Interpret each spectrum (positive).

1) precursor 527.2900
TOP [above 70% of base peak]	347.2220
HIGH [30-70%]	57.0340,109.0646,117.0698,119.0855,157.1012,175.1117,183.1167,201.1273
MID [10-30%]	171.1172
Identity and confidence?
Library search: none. Tentative formulas, best first: C33H39N2O4+ 0.10. By mass alone: 171.1172 C13H15+, 157.1012 C12H13+, 119.0855 C9H11+, 117.0698 C9H9+, 57.0340 C3H5O+. Retention time: 201 s.

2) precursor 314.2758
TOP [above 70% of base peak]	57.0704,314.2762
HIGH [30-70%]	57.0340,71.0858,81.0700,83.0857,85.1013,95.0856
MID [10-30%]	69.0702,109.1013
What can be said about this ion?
Ion formula probably C19H37O3+. What was isolated is the M+1 isotope of that ion. Retention time: 258 s.

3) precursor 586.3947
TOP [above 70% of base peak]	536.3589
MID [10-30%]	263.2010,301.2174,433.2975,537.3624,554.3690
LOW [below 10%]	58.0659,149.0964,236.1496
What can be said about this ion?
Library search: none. No confident formula. Losses from the precursor: CH4O to 554.3690. By mass alone: 149.0964 C10H13O+. Retention time: 205 s.

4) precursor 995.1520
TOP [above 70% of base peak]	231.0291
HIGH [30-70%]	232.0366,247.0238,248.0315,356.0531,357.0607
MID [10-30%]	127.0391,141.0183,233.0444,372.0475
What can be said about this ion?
Ion formula probably C48H35O24+. Retention time: 145 s.
Fragment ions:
127.0391 C6H7O3+
141.0183 C6H5O4+
231.0291 C12H7O5+
232.0366 C12H8O5+•
233.0444 C12H9O5+
247.0238 C12H7O6+
248.0315 C12H8O6+•
356.0531 C18H12O8+•
357.0607 C18H13O8+
372.0475 C18H12O9+•

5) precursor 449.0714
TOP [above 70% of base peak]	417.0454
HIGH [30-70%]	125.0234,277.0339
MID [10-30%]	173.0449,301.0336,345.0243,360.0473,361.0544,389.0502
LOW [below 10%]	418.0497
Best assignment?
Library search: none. No confident formula. Losses from the precursor: CH4O to 417.0454, C2H4O2 to 389.0502. Retention time: 148 s.

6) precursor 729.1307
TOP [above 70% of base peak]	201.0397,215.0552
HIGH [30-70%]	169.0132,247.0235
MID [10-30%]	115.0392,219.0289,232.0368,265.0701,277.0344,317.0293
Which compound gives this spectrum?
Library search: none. Tentative formulas, best first: C33H29O19+ 0.64. Top candidate: [M+H]+ of C33H28O19. Assuming C33H29O19+: fragments: 317.0293 C15H9O8+, 277.0344 C13H9O7+, 265.0701 C13H13O6+, 247.0235 C12H7O6+, 219.0289 C11H7O5+, 215.0552 C9H11O6+, 201.0397 C8H9O6+, 169.0132 C7H5O5+, 115.0392 C5H7O3+. Retention time: 164 s.

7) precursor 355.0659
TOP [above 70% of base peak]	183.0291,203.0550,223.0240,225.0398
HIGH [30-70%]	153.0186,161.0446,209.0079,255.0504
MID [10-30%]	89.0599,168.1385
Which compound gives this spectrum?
Ion formula probably C16H11N4O6+. Possibly formed in the source. Retention time: 155 s.
Fragment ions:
153.0186 C7H5O4+
183.0291 C8H7O5+ (C8H4N4O lost)
209.0079 C9H5O6+ (C7H6N4 lost)
255.0504 C12H7N4O3+ (C4H4O3 lost)

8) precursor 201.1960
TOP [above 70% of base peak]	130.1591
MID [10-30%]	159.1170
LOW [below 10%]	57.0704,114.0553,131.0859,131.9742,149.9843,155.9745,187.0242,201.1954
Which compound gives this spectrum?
Ion C11H25N2O+, likely [M+H]+ of C11H24N2O; structure open. Likely class: Carboxylic acids and derivatives. Retention time: 213 s.
Fragment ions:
57.0704 C4H9+ (C7H16N2O lost)
130.1591 C8H20N+ (C3H5NO lost)
201.1954 C11H25N2O+ precursor

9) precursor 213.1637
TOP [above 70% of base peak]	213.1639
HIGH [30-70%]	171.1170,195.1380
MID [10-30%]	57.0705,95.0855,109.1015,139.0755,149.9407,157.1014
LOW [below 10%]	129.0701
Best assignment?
Ion formula probably C16H21+. Retention time: 222 s.
Fragment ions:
57.0705 C4H9+ (C12H12 lost)
95.0855 C7H11+ (C9H10 lost)
109.1015 C8H13+ (C8H8 lost)
129.0701 C10H9+ (C6H12 lost)
157.1014 C12H13+ (C4H8 lost)
171.1170 C13H15+ (C3H6 lost)
213.1639 C16H21+ precursor

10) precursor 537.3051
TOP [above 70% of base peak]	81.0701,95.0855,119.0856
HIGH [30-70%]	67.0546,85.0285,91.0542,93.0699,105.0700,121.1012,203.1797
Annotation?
Ion formula probably C24H50NaO9S+. The call may need more than this one scan. Retention time: 263 s.
Chance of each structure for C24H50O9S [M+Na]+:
CCCCCCCCCCCCCCOCCOCCOCCOCCOCCOS(=O)(=O)O (0.37)
not listed (0.63)
Fragment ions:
67.0546 C5H7+
81.0701 C6H9+
85.0285 C4H5O2+
91.0542 C7H7+
93.0699 C7H9+
95.0855 C7H11+
105.0700 C8H9+
119.0856 C9H11+
121.1012 C9H13+
203.1797 C15H23+

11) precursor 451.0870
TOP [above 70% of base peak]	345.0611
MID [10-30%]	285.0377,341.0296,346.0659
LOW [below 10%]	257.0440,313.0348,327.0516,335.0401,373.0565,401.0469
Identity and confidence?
Ion C20H19O12+, likely [M+H]+ of C20H18O12; structure open. Retention time: 142 s.
Fragment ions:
257.0440 C14H9O5+ (C6H10O7 lost)
327.0516 C17H11O7+ (C3H8O5 lost)
335.0401 C15H11O9+ (C5H8O3 lost)
341.0296 C17H9O8+ (C3H10O4 lost)
345.0611 C17H13O8+ (C3H6O4 lost)
373.0565 C18H13O9+ (C2H6O3 lost)

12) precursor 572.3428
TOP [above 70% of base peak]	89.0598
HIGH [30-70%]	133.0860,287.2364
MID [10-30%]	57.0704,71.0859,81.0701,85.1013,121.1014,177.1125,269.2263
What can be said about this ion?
Ion C29H50NO10+, likely [M+NH4]+ of C29H46O10; structure open. This scan alone may not settle the call. Retention time: 263 s.
Fragment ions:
57.0704 C4H9+
71.0859 C5H11+
81.0701 C6H9+
85.1013 C6H13+
89.0598 C4H9O2+
121.1014 C9H13+
133.0860 C6H13O3+
177.1125 C8H17O4+
269.2263 C20H29+
287.2364 C20H31O+

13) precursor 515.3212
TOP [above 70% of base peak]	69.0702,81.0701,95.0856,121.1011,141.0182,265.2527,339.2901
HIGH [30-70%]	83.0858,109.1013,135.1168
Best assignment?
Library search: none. Tentative formulas, best first: C27H47O9+ 0.82. Top candidate: [M+H]+ of C27H46O9. Assuming C27H47O9+: fragments: 339.2901 C21H39O3+, 265.2527 C18H33O+, 141.0182 C6H5O4+, 135.1168 C10H15+, 121.1011 C9H13+, 109.1013 C8H13+, 95.0856 C7H11+, 83.0858 C6H11+, 81.0701 C6H9+, 69.0702 C5H9+. Losses from the precursor: C6H8O6 to 339.2901. Retention time: 284 s.

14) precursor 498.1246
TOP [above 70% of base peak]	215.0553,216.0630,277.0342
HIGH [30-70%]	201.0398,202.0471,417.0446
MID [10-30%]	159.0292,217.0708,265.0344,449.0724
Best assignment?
Ion formula probably C21H24NO13+. This ion alone may not settle the call. Retention time: 162 s.
Fragment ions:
159.0292 C6H7O5+
201.0398 C8H9O6+
202.0471 C8H10O6+•
215.0553 C9H11O6+
216.0630 C9H12O6+•
217.0708 C9H13O6+
265.0344 C12H9O7+
277.0342 C13H9O7+
417.0446 C19H13O11+ (C2H11NO2 lost)
449.0724 C20H17O12+ (CH7NO lost)

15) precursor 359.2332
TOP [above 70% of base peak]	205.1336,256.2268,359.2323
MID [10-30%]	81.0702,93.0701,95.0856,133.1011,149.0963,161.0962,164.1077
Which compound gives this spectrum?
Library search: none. Tentative formulas, best first: C21H31N2O3+ 0.64. Top candidate: [M+H]+ of C21H30N2O3. Assuming C21H31N2O3+: main product ions: 205.1336 C12H17N2O+, 164.1077 C10H14NO+, 161.0962 C11H13O+, 149.0963 C10H13O+, 133.1011 C10H13+, 95.0856 C7H11+, 93.0701 C7H9+, 81.0702 C6H9+. Retention time: 147 s.

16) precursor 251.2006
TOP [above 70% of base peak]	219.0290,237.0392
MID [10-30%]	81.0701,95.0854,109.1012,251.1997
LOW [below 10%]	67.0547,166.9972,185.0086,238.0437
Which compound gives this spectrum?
Ion formula probably C16H27O2+. The call may need more than this one scan. Some main peaks are unassigned, so the spectrum may be mixed. Retention time: 162 s.

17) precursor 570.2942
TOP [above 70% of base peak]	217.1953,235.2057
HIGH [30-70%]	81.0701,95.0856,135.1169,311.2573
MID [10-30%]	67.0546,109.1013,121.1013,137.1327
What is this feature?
Ion C25H48NO11S+, likely [M+NH4]+ of C25H44O11S; structure open. Retention time: 227 s.
Fragment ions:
67.0546 C5H7+
81.0701 C6H9+
95.0856 C7H11+
109.1013 C8H13+
121.1013 C9H13+
135.1169 C10H15+
137.1327 C10H17+
217.1953 C16H25+
235.2057 C16H27O+
311.2573 C19H35O3+

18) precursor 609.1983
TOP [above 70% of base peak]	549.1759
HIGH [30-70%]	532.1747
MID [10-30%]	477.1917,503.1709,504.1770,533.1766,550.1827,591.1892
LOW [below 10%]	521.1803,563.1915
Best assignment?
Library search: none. Tentative formulas, best first: C33H29N4O8+ 0.21. Losses from the precursor: H2O to 591.1892, C2H4O2 to 549.1759. Retention time: 296 s.

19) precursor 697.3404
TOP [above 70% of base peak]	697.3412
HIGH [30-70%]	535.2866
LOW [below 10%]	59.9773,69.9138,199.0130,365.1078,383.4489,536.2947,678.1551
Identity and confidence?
Ion formula probably C33H54NaO14+. This scan alone may not settle the call. Retention time: 220 s.
Fragment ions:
535.2866 C27H44NaO9+ (C6H10O5 lost)
536.2947 C27H45NaO9+•
697.3412 C33H54NaO14+ precursor

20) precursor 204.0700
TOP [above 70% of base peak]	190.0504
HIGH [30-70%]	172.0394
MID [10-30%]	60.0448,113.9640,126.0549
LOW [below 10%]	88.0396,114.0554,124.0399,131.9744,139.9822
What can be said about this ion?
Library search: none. No confident formula. By mass alone: 114.0554 C5H8NO2+, 88.0396 C3H6NO2+, 60.0448 C2H6NO+. Retention time: 172 s.

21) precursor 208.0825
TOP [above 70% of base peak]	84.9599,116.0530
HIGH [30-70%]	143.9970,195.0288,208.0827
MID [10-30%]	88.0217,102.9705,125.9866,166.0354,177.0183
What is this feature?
Ion C8H18NOS2+, likely [M+H]+ of C8H17NOS2; structure open. Some main peaks are unassigned, so the spectrum may be mixed. Retention time: 176 s.

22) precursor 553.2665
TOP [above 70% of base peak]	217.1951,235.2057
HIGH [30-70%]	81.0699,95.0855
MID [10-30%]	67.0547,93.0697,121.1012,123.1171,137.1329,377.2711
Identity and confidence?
Ion formula probably C25H45O11S+. Retention time: 229 s.
Fragment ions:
67.0547 C5H7+
81.0699 C6H9+
93.0697 C7H9+
95.0855 C7H11+
121.1012 C9H13+
123.1171 C9H15+
137.1329 C10H17+
217.1951 C16H25+
235.2057 C16H27O+

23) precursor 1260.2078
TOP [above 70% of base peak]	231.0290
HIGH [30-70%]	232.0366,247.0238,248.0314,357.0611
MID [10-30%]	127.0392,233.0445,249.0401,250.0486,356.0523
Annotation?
Ion formula probably C60H46NO30+. Retention time: 157 s.
Fragment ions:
127.0392 C6H7O3+
231.0290 C12H7O5+
232.0366 C12H8O5+•
233.0445 C12H9O5+
247.0238 C12H7O6+
248.0314 C12H8O6+•
249.0401 C12H9O6+
250.0486 C15H8NO3+
356.0523 C18H12O8+•
357.0611 C18H13O8+

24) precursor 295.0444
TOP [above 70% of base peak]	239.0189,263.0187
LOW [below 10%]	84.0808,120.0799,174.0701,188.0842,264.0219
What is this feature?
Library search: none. Tentative formulas, best first: C14H15O3S2+ 0.18; C13H16BrN2O+ 0.09. Losses from the precursor: CH4O to 263.0187. Retention time: 160 s.

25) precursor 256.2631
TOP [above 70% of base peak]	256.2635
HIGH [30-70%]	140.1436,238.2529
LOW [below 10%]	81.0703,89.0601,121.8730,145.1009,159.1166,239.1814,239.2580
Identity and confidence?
Ion C16H34NO+, likely [M+H]+ of C16H33NO; structure open. Retention time: 194 s.
Chance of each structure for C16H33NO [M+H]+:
CC(C)CCC(C)NCC1(O)CCC(C)(C)CC1 (0.12)
not listed (0.88)
Fragment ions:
81.0703 C6H9+ (C10H25NO lost)
140.1436 C9H18N+ (C7H16O lost)
238.2529 C16H32N+ (H2O lost)
256.2635 C16H34NO+ precursor

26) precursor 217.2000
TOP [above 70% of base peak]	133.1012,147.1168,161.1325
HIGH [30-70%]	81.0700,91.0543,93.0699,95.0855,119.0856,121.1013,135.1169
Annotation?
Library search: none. No confident formula. Retention time: 244 s.

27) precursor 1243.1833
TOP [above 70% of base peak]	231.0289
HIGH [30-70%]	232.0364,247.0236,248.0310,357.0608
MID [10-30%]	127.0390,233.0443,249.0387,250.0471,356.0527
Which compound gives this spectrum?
Ion formula probably C60H43O30+. Likely class: Tannins. Retention time: 148 s.
Fragment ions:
127.0390 C6H7O3+
231.0289 C12H7O5+
232.0364 C12H8O5+•
233.0443 C12H9O5+
247.0236 C12H7O6+
248.0310 C12H8O6+•
249.0387 C12H9O6+
250.0471 C12H10O6+•
356.0527 C18H12O8+•
357.0608 C18H13O8+

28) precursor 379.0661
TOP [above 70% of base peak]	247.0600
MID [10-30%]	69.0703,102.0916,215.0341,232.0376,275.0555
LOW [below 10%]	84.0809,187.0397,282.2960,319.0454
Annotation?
Ion formula probably C17H15O10+. Retention time: 161 s.
Fragment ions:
69.0703 C5H9+
187.0397 C11H7O3+ (C6H8O7 lost)
215.0341 C12H7O4+ (C5H8O6 lost)
232.0376 C12H8O5+•
247.0600 C13H11O5+ (C4H4O5 lost)
275.0555 C14H11O6+ (C3H4O4 lost)
319.0454 C15H11O8+ (C2H4O2 lost)

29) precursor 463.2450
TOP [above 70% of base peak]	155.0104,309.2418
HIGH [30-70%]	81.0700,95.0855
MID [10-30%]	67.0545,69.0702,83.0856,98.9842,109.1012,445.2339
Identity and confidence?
Ion formula probably C22H40O8P+. Retention time: 240 s.
Fragment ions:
67.0545 C5H7+
69.0702 C5H9+
81.0700 C6H9+
83.0856 C6H11+
95.0855 C7H11+
98.9842 H4O4P+
109.1012 C8H13+
155.0104 C3H8O5P+
309.2418 C19H33O3+ (C3H7O5P lost)
445.2339 C22H38O7P+ (H2O lost)

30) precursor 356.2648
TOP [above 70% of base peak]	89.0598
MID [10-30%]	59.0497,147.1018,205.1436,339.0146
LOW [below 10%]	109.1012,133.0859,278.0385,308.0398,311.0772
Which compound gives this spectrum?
Ion C16H38NO7+, likely [M+NH4]+ of C16H34O7; structure open. Likely class: Organooxygen compounds. Retention time: 140 s.
Chance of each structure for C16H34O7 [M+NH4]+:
CC(O)COC(C)COC(C)COC(C)COCCOCCO (0.11)
CC(CO)OCC(C)OCC(C)OCC(C)OCCOCCO (in silico) (0.04)
not listed (0.85)
Fragment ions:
59.0497 C3H7O+
89.0598 C4H9O2+
109.1012 C8H13+
147.1018 C7H15O3+

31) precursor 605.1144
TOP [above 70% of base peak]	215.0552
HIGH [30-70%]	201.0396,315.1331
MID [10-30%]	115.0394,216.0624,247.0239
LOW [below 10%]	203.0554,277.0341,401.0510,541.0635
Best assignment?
Ion formula probably C27H25O16+. Retention time: 163 s.
Fragment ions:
115.0394 C5H7O3+
201.0396 C8H9O6+
203.0554 C8H11O6+
215.0552 C9H11O6+
216.0624 C9H12O6+•
247.0239 C12H7O6+
277.0341 C13H9O7+
401.0510 C19H13O10+
541.0635 C25H17O14+ (C2H8O2 lost)

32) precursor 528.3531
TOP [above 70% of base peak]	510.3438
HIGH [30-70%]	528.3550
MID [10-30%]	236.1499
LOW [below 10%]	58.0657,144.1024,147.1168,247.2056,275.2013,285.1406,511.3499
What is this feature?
A weak lead: LDGTS 18:3;O2, C28H49NO8, [M+H]+. This scan alone may not settle the call. Retention time: 173 s.
Fragment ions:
58.0657 C3H8N+
144.1024 C7H14NO2+
147.1168 C11H15+
236.1499 C10H22NO5+
247.2056 C17H27O+
275.2013 C18H27O2+
510.3438 C28H48NO7+ (H2O lost)
528.3550 C28H50NO8+ precursor

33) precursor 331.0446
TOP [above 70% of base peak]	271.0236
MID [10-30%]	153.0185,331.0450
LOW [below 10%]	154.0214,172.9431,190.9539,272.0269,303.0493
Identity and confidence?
Ion formula probably C16H11O8+. Retention time: 173 s.
Fragment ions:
153.0185 C7H5O4+ (C9H6O4 lost)
331.0450 C16H11O8+ precursor

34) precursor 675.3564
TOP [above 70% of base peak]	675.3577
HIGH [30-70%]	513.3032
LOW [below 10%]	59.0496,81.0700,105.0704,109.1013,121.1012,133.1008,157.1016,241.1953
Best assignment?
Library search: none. Tentative formulas, best first: C31H56NaO14+ 0.25; C37H55O9S+ 0.15. Losses from the precursor: C6H10O5 to 513.3032. By mass alone: 157.1016 C12H13+, 133.1008 C10H13+, 121.1012 C9H13+, 109.1013 C8H13+, 105.0704 C8H9+, 81.0700 C6H9+, 59.0496 C3H7O+. Retention time: 237 s.

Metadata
Source given for the study: environmental samples
Mass spectrometer: Q Exactive
Preparation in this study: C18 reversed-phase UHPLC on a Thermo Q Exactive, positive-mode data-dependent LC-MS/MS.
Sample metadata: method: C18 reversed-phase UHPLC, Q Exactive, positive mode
Dataset: EMP 500 Metabolomics
